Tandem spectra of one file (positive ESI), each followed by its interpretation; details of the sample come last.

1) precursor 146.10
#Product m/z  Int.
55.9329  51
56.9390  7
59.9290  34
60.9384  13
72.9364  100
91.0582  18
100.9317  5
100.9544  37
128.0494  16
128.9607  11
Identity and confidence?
Likely inorganic or metal-containing ion. Estimated probability 0.80. Elutes at 9.8 min.

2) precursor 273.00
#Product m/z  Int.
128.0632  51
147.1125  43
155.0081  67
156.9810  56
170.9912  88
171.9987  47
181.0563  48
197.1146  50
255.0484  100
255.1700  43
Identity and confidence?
Likely inorganic or metal-containing ion. A better scan would help confirm this. Estimated probability 0.78. Elutes at 9.8 min.

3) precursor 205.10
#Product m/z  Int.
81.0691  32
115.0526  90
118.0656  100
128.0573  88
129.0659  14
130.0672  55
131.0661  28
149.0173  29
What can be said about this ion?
Likely inorganic or metal-containing ion. A better scan would help confirm this. Estimated probability 0.78. Elutes at 9.8 min.

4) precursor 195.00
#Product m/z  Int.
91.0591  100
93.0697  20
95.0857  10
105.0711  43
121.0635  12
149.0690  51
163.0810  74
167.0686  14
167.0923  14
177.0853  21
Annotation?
No confident formula. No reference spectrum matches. Elutes at 9.8 min.

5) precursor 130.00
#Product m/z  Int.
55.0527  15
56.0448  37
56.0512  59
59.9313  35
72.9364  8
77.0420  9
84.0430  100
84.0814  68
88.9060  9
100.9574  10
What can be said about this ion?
Likely inorganic or metal-containing ion. A better scan would help confirm this. Estimated probability 0.78. Elutes at 9.8 min.

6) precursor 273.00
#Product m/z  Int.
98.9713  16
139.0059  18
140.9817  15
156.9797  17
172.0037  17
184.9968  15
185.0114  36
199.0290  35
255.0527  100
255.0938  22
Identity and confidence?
Likely inorganic or metal-containing ion. A better scan would help confirm this. Estimated probability 0.78. Elutes at 9.8 min.

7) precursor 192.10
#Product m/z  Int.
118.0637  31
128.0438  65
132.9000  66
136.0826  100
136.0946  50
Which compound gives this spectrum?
Likely inorganic or metal-containing ion. A better scan would help confirm this. Estimated probability 0.78. Elutes at 9.8 min.

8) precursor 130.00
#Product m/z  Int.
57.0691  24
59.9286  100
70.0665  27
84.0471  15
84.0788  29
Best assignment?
Likely inorganic or metal-containing ion. A better scan would help confirm this. Estimated probability 0.78. Elutes at 9.7 min.

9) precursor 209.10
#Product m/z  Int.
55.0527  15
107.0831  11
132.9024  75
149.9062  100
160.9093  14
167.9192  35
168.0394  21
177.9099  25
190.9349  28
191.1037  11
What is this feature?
Likely inorganic or metal-containing ion. Estimated probability 0.80. Elutes at 9.7 min.

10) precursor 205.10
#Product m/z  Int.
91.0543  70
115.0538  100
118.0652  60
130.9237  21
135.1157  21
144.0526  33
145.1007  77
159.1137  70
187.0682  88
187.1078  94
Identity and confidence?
Likely inorganic or metal-containing ion. A better scan would help confirm this. Estimated probability 0.78. Elutes at 9.8 min.

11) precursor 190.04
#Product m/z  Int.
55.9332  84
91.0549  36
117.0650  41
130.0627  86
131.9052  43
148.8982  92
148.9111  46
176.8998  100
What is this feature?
Likely inorganic or metal-containing ion. A better scan would help confirm this. Estimated probability 0.78. Elutes at 9.8 min.

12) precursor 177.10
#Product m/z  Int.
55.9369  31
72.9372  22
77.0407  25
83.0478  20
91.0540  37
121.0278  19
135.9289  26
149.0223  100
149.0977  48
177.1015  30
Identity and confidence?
Likely inorganic or metal-containing ion. A better scan would help confirm this. Estimated probability 0.78. Elutes at 9.8 min.

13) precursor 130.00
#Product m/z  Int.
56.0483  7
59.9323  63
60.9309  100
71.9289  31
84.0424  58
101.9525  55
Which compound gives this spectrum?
Likely inorganic or metal-containing ion. A better scan would help confirm this. Estimated probability 0.78. Elutes at 9.8 min.

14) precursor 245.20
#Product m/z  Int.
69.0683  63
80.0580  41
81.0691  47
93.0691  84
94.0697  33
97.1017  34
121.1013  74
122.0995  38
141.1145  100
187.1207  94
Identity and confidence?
Likely inorganic or metal-containing ion. A better scan would help confirm this. Estimated probability 0.78. Elutes at 9.7 min.

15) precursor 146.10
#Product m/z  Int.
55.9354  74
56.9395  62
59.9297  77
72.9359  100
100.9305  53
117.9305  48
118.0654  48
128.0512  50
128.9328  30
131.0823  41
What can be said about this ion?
Likely inorganic or metal-containing ion. Estimated probability 0.80. Elutes at 9.8 min.

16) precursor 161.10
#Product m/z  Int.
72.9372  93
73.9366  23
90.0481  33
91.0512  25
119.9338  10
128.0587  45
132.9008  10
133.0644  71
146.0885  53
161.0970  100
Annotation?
Likely inorganic or metal-containing ion. A better scan would help confirm this. Estimated probability 0.78. Elutes at 9.8 min.

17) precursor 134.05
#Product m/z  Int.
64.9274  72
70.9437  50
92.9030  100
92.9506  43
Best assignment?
Likely inorganic or metal-containing ion. A better scan would help confirm this. Estimated probability 0.78. Elutes at 9.8 min.

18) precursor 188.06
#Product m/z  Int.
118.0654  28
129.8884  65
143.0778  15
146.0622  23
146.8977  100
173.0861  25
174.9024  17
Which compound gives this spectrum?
Likely inorganic or metal-containing ion. A better scan would help confirm this. Estimated probability 0.78. Elutes at 9.8 min.

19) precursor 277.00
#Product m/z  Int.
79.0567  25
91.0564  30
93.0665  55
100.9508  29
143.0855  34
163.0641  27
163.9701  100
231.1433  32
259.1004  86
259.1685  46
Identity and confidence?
Likely inorganic or metal-containing ion. A better scan would help confirm this. Estimated probability 0.78. Elutes at 9.8 min.

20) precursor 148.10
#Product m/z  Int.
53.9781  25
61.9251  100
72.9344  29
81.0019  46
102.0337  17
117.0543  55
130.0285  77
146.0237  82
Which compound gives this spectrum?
Likely inorganic or metal-containing ion. A better scan would help confirm this. Estimated probability 0.78. Elutes at 9.8 min.

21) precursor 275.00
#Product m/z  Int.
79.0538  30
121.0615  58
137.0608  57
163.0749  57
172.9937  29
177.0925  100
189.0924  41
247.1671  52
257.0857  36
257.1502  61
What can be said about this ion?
No confident formula. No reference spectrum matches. Elutes at 9.8 min.

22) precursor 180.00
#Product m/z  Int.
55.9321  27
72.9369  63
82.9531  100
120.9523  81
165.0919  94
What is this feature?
Likely inorganic or metal-containing ion. A better scan would help confirm this. Estimated probability 0.78. Elutes at 9.8 min.

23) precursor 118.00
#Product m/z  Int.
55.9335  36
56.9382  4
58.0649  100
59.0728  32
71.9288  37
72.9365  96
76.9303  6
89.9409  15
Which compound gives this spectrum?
Likely inorganic or metal-containing ion. Estimated probability 0.80. Elutes at 9.8 min.

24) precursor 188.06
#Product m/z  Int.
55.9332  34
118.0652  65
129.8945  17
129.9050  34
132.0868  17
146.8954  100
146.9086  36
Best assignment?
Likely inorganic or metal-containing ion. A better scan would help confirm this. Estimated probability 0.78. Elutes at 9.8 min.

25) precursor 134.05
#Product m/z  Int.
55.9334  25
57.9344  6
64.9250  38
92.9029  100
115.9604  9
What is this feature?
Likely inorganic or metal-containing ion. Estimated probability 0.80. Elutes at 9.8 min.

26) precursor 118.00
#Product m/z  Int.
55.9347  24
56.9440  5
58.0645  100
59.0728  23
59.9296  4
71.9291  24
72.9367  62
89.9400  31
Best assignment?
Likely inorganic or metal-containing ion. Estimated probability 0.80. Elutes at 9.8 min.

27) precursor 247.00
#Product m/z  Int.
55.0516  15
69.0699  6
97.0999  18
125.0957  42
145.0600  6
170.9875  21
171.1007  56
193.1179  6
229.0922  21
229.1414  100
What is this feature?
No confident formula. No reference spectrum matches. Elutes at 9.8 min.

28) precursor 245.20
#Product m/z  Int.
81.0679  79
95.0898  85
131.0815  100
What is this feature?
Likely inorganic or metal-containing ion. A better scan would help confirm this. Estimated probability 0.78. Elutes at 9.8 min.

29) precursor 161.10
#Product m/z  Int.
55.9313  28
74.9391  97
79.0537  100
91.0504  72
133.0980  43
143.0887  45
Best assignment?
Likely inorganic or metal-containing ion. A better scan would help confirm this. Estimated probability 0.78. Elutes at 9.8 min.

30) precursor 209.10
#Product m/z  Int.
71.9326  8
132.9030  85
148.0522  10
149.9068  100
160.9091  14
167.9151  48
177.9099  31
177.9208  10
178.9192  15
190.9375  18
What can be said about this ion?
Likely inorganic or metal-containing ion. Estimated probability 0.80. Elutes at 9.8 min.

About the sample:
Species: Mus musculus
MS platform: ABI Sciex 5600 TripleTOF
Study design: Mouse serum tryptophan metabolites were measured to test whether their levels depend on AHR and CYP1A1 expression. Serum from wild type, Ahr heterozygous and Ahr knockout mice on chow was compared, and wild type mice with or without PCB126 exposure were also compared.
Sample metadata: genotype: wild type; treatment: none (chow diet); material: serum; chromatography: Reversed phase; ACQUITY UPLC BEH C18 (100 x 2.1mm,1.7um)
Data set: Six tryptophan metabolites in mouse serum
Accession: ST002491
